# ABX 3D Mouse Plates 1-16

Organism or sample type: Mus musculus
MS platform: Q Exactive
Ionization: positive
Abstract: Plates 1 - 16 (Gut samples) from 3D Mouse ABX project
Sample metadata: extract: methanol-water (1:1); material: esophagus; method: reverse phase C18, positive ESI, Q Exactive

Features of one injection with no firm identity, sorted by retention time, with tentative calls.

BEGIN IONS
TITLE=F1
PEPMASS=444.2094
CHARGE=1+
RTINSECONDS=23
70.0654 35 C4H8N+
72.0812 100 C4H10N+
80.0562 4
80.9581 5
84.0810 6 C5H10N+
123.0902 5
129.1023 18 C6H13N2O+
133.0612 8 C4H9N2O3+
137.0458 49 C5H5N4O+
152.0573 45 C5H6N5O+
160.0757 22 C10H10NO+
169.1332 9 C9H17N2O+
185.0924 31 C8H13N2O3+
196.0606 6 C9H10NO4+
213.0874 20 C9H13N2O4+
218.1519 7
227.0011 5
232.1276 5
312.1548 10 C14H22N3O5+ (loss of C4H8N2O3)
331.9125 5
END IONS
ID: C18H30N5O8+; most likely C18H29N5O8 as [M+H]+. No structure assigned. This scan alone may not settle the call. Estimated probability 0.90.
Structure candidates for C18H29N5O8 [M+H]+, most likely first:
  CC(C)C(NC(=O)C1CCCN1C(=O)C(N)CC(=O)O)C(=O)NC(CC(N)=O)C(=O)O (in silico) 0.15
  something else 0.85

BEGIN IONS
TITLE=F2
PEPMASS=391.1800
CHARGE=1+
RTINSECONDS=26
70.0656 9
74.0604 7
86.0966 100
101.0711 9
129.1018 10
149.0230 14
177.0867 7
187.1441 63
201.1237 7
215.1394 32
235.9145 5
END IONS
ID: Low-mass fragments fit 101.0711 C4H9N2O+, 86.0966 C5H12N+, 74.0604 C3H8NO+, 70.0656 C4H8N+. Formula: undetermined. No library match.

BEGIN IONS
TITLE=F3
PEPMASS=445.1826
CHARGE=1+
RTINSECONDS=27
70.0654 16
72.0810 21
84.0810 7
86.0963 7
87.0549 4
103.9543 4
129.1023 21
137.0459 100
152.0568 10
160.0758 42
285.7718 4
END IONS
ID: Low-mass fragments fit 137.0459 C5H5N4O+, 129.1023 C6H13N2O+, 86.0963 C5H12N+, 84.0810 C5H10N+, 72.0810 C4H10N+, 70.0654 C4H8N+. Tentative formulas, best first: C20H25N6O6+, score 0.44. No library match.

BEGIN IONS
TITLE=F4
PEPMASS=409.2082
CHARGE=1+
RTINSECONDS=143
70.0654 11 C4H8N+
84.0809 38 C5H10N+
86.0966 5 C5H12N+
120.0810 6 C8H10N+
129.1023 100 C6H13N2O+
184.1086 5 C8H14N3O2+
198.1248 5 C9H16N3O2+
209.0923 21 C10H13N2O3+
226.1189 32 C10H16N3O3+ (loss of C9H13NO3)
244.1294 15 C10H18N3O4+ (loss of C9H11NO2)
409.2079 11 C19H29N4O6+ precursor
END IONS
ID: Likely Asp-Lys-Phe, NCCCCC(NC(=O)C(N)CC(=O)O)C(=O)NC(Cc1ccccc1)C(=O)O or a close isomer (C19H28N4O6, [M+H]+). Estimated probability 0.71.
Structure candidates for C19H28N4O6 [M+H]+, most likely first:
  Asp-Lys-Phe, NCCCCC(NC(=O)C(N)CC(=O)O)C(=O)NC(Cc1ccccc1)C(=O)O 0.71
  something else 0.29

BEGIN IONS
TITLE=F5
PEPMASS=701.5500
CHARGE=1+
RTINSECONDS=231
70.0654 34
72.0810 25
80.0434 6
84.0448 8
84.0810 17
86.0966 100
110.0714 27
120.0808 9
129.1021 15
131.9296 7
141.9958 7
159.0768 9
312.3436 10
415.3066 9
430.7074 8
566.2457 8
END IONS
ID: Low-mass fragments fit 159.0768 C6H11N2O3+, 129.1021 C6H13N2O+, 120.0808 C8H10N+, 110.0714 C5H8N3+, 86.0966 C5H12N+, 84.0810 C5H10N+, 84.0448 C4H6NO+, 72.0810 C4H10N+, 70.0654 C4H8N+. Formula: undetermined. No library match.

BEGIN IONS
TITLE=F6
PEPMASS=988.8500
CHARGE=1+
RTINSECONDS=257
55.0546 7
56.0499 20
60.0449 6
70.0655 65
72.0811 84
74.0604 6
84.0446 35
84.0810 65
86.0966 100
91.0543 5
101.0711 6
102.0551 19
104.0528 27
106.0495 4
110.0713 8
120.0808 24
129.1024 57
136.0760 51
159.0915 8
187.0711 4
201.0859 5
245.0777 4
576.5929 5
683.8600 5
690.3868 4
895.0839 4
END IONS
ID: Low-mass fragments fit 159.0915 C10H11N2+, 136.0760 C8H10NO+, 129.1024 C6H13N2O+, 120.0808 C8H10N+, 110.0713 C5H8N3+, 102.0551 C4H8NO2+, 101.0711 C4H9N2O+, 86.0966 C5H12N+, 84.0810 C5H10N+, 84.0446 C4H6NO+, 74.0604 C3H8NO+, 72.0811 C4H10N+, 70.0655 C4H8N+, 60.0449 C2H6NO+, 56.0499 C3H6N+, 55.0546 C4H7+. Formula: undetermined. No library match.

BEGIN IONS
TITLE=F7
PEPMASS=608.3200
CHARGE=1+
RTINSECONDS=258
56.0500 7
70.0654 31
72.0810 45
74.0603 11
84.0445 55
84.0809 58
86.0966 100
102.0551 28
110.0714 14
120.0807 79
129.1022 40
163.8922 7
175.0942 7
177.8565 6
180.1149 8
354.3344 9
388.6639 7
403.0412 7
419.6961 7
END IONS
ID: Low-mass fragments fit 129.1022 C6H13N2O+, 120.0807 C8H10N+, 110.0714 C5H8N3+, 102.0551 C4H8NO2+, 86.0966 C5H12N+, 84.0809 C5H10N+, 84.0445 C4H6NO+, 74.0603 C3H8NO+, 72.0810 C4H10N+, 70.0654 C4H8N+, 56.0500 C3H6N+. Formula: undetermined. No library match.

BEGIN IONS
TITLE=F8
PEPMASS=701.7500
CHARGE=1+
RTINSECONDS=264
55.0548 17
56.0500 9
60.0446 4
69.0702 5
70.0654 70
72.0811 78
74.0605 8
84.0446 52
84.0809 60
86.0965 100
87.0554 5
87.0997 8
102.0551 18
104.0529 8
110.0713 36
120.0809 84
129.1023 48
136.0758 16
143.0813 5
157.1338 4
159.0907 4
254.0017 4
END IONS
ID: Low-mass fragments fit 143.0813 C6H11N2O2+, 136.0758 C8H10NO+, 129.1023 C6H13N2O+, 120.0809 C8H10N+, 110.0713 C5H8N3+, 102.0551 C4H8NO2+, 86.0965 C5H12N+, 84.0809 C5H10N+, 84.0446 C4H6NO+, 74.0605 C3H8NO+, 72.0811 C4H10N+, 70.0654 C4H8N+, 56.0500 C3H6N+, 55.0548 C4H7+. Formula: undetermined. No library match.
